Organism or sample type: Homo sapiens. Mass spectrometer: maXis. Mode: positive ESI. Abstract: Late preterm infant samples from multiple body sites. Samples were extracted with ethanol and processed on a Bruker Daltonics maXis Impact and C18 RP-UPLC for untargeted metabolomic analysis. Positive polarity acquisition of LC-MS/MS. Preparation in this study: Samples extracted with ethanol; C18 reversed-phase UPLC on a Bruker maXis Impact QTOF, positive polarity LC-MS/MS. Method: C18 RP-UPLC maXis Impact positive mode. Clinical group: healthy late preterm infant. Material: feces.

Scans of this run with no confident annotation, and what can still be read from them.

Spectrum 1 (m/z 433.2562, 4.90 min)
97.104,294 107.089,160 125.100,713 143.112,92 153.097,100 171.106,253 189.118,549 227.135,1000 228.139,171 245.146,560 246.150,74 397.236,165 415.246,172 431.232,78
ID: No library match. No confident formula. Precursor loses H2O to 415.246, 2 H2O to 397.236.

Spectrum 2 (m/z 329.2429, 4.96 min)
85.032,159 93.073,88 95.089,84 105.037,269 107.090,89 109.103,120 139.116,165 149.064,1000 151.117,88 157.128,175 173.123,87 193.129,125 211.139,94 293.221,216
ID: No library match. No confident formula. Precursor loses 2 H2O to 293.221. By mass alone: 109.103 C8H13+.

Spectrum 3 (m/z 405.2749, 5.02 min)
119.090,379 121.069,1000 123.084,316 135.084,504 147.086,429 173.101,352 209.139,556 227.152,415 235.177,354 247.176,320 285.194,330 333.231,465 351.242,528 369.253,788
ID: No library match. No confident formula. Precursor loses 2 H2O to 369.253, 3 H2O to 351.242.

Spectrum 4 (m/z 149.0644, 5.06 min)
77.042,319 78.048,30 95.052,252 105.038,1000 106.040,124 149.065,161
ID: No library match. Ranked ion formulas (unconfirmed): C6H13O2S+ (score 0.11, explains 67%).

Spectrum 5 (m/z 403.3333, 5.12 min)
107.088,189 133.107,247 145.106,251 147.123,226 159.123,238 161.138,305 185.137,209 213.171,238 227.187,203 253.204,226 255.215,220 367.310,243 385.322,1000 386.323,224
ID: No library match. No confident formula. Precursor loses H2O to 385.322, 2 H2O to 367.310.

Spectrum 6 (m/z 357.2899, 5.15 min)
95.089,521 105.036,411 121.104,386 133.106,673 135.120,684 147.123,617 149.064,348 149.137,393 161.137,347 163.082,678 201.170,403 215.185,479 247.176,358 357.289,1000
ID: Ion formula probably C18H37N4O3+. A better scan would help confirm this. Some main peaks are unassigned, so the spectrum may be mixed.

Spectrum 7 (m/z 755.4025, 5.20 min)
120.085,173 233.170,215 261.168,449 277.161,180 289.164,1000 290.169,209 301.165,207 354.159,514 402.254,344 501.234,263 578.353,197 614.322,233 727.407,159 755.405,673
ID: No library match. No confident formula. Precursor loses CO to 727.407.

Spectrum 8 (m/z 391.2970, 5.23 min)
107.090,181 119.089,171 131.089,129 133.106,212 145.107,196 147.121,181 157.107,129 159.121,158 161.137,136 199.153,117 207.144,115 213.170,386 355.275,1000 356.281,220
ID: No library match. No confident formula. Precursor loses 2 H2O to 355.275.

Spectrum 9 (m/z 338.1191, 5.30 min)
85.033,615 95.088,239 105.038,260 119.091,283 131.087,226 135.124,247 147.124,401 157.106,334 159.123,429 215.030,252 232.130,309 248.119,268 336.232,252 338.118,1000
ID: Ion formula probably C16H15F2N5Na+. A better scan would help confirm this.

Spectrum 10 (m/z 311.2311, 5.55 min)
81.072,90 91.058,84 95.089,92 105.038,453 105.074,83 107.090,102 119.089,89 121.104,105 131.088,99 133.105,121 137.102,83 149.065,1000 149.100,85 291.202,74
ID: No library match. No confident formula.

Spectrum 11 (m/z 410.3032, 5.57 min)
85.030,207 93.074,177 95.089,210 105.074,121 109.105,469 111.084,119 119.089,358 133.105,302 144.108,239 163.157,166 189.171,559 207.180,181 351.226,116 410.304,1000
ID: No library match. No confident formula. By mass alone: 163.157 C6H19N4O+, 85.030 C4H5O2+.

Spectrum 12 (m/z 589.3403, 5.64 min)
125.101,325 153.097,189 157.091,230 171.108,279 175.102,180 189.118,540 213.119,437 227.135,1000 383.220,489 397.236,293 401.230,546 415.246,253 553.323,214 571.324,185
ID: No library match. No confident formula. Precursor loses 2 H2O to 553.323.

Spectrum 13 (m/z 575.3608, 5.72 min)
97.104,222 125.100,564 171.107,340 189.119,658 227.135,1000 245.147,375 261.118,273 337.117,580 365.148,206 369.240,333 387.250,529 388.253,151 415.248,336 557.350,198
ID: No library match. No confident formula. Precursor loses H2O to 557.350.

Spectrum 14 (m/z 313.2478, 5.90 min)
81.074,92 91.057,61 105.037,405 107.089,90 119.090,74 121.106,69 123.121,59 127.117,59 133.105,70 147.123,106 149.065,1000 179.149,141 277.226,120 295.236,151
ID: Ion formula probably C17H33N2O3+. This ion alone may not settle the call. Some main peaks are unassigned, so the spectrum may be mixed.

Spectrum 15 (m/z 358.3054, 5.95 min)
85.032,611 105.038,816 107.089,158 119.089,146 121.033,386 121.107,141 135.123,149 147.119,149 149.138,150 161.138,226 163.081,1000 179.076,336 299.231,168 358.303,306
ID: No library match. No confident formula. Precursor loses C3H9N to 299.231. By mass alone: 149.138 C5H17N4O+.

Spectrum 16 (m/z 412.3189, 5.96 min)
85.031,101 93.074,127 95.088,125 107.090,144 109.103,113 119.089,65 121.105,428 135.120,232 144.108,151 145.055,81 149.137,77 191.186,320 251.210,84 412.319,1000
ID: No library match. No confident formula. By mass alone: 109.103 C8H13+.

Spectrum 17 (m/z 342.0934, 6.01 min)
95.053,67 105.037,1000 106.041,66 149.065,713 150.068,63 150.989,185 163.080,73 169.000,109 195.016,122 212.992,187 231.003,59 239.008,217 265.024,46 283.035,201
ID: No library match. Ranked ion formulas (unconfirmed): C14H20N3O3S2+ (score 0.12, explains 94%).

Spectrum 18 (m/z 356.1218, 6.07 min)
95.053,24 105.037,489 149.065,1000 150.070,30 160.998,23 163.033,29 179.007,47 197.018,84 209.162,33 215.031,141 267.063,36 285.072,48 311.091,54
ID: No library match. Ranked ion formulas (unconfirmed): C16H20F2N3O2S+ (score 0.27, explains 89%).

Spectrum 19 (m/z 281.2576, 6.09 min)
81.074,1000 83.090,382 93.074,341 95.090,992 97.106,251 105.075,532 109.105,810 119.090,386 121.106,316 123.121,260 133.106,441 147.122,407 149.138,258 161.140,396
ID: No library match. No confident formula.

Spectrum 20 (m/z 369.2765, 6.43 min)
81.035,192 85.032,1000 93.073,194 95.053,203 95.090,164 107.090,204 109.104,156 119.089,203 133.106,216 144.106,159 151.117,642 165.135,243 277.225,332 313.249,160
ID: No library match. No confident formula. By mass alone: 81.035 C5H5O+.

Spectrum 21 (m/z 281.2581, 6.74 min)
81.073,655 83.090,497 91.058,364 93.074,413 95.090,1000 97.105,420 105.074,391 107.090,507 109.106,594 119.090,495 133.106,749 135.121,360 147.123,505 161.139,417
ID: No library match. No confident formula.

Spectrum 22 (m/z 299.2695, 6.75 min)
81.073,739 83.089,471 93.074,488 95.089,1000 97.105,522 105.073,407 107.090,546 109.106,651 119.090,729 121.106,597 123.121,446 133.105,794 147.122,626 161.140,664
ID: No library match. No confident formula.

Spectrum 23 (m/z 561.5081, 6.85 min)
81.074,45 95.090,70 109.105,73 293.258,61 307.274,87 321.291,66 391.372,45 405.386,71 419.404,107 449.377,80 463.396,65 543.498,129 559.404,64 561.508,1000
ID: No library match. Ranked ion formulas (unconfirmed): C34H65N4O2+ (score 0.12, explains 48%). Precursor loses H2O to 543.498.

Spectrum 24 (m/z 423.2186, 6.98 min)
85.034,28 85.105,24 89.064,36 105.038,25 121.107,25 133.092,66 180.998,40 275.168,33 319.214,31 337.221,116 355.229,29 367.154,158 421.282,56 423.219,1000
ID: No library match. No confident formula. Precursor loses C4H8 to 367.154, C3H2O3 to 337.221.

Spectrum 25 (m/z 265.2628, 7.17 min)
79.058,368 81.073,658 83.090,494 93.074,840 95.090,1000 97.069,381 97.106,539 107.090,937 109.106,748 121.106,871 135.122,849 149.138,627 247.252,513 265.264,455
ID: Ion formula probably C17H33N2+. Some main peaks are unassigned, so the spectrum may be mixed.

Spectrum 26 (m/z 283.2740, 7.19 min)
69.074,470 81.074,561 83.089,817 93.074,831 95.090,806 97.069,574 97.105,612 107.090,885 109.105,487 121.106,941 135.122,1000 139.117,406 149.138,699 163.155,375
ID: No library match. No confident formula.

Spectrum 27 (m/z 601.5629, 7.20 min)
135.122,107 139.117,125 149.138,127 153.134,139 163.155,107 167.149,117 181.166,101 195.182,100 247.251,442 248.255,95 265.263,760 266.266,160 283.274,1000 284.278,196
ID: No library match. No confident formula. By mass alone: 163.155 C6H19N4O+, 149.138 C5H17N4O+.

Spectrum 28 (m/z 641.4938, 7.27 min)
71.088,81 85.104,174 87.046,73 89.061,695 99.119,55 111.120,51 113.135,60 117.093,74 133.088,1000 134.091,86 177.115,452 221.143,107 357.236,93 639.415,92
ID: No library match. No confident formula. By mass alone: 117.093 C6H13O2+, 113.135 C8H17+, 89.061 C4H9O2+, 87.046 C4H7O2+.

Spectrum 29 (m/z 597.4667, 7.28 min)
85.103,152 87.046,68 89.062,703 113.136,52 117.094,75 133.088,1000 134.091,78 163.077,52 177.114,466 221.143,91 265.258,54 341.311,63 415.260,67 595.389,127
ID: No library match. No confident formula. By mass alone: 89.062 C4H9O2+, 87.046 C4H7O2+, 85.103 C6H13+.
